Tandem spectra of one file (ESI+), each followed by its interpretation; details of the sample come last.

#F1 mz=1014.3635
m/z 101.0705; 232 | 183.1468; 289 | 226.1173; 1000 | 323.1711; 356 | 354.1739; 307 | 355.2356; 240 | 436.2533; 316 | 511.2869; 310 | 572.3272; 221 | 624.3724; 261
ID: Fragments with one fitting formula: 101.0705 C4H9N2O+. Retention 292 s.

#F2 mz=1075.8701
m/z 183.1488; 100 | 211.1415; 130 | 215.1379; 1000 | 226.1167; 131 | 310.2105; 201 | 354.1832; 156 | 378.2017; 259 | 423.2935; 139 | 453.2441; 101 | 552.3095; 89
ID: Unknown. Retention 279 s.

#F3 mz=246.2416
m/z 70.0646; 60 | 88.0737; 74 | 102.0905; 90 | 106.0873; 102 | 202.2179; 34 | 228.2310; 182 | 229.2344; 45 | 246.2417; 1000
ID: Composition C14H32NO2+; not identified further. A better scan would help confirm this. Retention 274 s.
Peaks:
70.0646: C4H8N+
102.0905: C5H12NO+
228.2310: C14H30NO+ loss of H2O
246.2417: C14H32NO2+ precursor
Chance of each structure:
2-[decyl(2-hydroxyethyl)amino]ethanol, CCCCCCCCCCN(CCO)CCO as [M+H]+: 39%
Myristic acid, CCCCCCCCCCCCCC(=O)O as [M+NH4]+: 11%
other: 50%

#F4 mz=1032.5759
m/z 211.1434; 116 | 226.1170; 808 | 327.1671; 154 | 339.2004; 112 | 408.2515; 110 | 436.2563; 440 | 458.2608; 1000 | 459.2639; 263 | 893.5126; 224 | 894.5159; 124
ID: Unknown. Retention 295 s.

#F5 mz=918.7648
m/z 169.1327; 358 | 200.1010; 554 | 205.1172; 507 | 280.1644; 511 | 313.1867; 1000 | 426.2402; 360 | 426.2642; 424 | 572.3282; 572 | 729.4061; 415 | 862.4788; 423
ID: No confident match or formula. Retention 258 s.

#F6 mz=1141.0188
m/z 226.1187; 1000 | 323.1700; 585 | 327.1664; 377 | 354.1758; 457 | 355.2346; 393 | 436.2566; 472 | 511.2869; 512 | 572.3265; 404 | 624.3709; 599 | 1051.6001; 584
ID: Unassigned. Retention 292 s.

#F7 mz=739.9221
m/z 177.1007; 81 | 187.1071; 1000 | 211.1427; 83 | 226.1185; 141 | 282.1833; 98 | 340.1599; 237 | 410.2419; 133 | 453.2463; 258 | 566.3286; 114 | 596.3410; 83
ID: Unassigned. Retention 260 s.

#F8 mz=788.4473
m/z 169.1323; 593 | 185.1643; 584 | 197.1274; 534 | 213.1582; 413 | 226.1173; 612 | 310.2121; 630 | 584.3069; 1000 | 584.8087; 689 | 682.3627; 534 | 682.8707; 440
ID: Unassigned. Retention 225 s.

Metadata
Source: Homo sapiens
Acquired on: maXis
Preparation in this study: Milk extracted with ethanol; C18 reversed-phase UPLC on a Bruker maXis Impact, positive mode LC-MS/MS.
Study design: Human breast milk from mothers of late preterm infants was profiled by untargeted metabolomics.
Extract: ethanol
Material: breast milk
Method: C18 RP-UPLC, positive mode, Bruker maXis Impact
Clinical group: healthy
